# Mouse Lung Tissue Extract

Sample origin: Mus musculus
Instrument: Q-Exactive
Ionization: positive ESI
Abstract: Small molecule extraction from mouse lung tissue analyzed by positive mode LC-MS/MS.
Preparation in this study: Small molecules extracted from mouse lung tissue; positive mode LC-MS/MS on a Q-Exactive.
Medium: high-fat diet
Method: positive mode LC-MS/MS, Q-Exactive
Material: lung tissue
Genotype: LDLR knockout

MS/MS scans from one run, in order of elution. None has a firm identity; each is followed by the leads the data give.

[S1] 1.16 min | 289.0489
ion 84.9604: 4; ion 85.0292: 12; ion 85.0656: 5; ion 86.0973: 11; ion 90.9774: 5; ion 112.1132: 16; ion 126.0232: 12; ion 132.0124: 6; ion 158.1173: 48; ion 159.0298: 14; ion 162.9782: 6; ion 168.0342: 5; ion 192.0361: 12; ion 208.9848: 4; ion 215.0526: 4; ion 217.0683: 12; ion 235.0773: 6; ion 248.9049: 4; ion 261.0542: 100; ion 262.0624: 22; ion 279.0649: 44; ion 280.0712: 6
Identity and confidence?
Losses from the precursor: CO to 261.0542. By mass alone: 86.0973 C5H12N+, 85.0656 C5H9O+, 85.0292 C4H5O2+.

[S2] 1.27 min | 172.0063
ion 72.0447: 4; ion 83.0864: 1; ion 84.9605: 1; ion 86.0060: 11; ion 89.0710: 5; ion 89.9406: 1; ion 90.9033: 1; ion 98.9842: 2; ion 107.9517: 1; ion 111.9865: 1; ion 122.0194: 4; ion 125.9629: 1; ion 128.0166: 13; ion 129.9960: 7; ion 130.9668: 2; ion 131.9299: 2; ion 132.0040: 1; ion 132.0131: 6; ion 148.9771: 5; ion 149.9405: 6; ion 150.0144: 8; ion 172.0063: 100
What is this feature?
Ion C6H6NO3S+, likely [M+H]+ of C6H5NO3S; structure open.

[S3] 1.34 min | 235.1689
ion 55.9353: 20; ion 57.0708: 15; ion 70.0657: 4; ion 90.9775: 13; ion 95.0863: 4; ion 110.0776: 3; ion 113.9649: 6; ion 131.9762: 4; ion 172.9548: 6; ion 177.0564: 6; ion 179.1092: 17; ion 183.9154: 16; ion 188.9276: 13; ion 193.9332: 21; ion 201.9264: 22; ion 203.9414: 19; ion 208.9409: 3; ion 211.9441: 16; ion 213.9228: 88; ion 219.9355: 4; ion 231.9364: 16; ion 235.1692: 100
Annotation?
Tentative composition C15H23O2+. This spectrum alone may not be enough to confirm it. Much of the strong signal is not assigned to this ion.

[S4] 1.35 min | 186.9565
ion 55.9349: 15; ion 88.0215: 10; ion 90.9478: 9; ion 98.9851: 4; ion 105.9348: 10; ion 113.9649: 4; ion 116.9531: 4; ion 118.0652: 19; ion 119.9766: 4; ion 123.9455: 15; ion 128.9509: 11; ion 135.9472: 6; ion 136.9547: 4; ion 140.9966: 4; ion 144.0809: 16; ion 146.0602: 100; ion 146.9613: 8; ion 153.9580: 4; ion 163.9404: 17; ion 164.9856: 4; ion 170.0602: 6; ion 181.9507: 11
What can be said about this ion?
Likely iron adduct ion: FeC4H5NO4+. (p = 0.97)

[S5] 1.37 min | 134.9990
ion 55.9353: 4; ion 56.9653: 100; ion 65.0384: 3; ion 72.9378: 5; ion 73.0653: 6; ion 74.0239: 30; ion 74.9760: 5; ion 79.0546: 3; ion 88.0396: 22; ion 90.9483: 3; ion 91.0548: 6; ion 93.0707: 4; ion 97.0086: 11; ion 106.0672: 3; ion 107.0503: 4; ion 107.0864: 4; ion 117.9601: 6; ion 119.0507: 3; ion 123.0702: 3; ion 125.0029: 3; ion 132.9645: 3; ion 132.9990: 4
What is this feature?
By mass alone: 74.0239 C2H4NO2+.

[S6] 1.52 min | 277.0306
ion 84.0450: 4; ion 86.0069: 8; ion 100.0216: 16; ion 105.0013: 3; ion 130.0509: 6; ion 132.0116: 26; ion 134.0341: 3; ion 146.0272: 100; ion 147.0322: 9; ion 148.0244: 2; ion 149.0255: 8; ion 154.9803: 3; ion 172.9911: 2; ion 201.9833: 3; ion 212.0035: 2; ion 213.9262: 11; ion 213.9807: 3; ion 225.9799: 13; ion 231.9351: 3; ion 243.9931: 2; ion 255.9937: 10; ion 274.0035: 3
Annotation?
Ion C9H13N2O4S2+, likely [M+H]+ of C9H12N2O4S2; structure open. Class: Carboxylic acids and derivatives. A better scan would help confirm this. (p = 0.73).
Assigned peaks: 86.0069 C3H4NS+; 100.0216 C4H6NS+; 130.0509 C5H8NO3+; 132.0116 C4H6NO2S+; 146.0272 C5H8NO2S+

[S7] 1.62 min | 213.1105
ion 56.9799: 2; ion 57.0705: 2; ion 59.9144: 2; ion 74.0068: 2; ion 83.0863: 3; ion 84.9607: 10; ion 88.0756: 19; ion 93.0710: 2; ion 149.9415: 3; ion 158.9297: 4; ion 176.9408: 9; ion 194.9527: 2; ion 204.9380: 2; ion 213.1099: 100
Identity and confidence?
By mass alone: 88.0756 C4H10NO+, 83.0863 C6H11+, 57.0705 C4H9+.

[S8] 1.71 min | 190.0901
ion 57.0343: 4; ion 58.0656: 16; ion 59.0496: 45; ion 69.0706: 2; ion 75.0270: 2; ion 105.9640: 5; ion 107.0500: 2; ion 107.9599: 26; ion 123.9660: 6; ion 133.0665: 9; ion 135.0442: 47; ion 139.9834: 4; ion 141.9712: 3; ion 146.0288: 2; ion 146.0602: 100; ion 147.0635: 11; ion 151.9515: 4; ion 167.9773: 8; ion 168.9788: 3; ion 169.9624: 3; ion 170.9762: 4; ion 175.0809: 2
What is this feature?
Composition C8H16NO2S+; not identified further. A better scan would help confirm this. Much of the strong signal is not assigned to this ion.
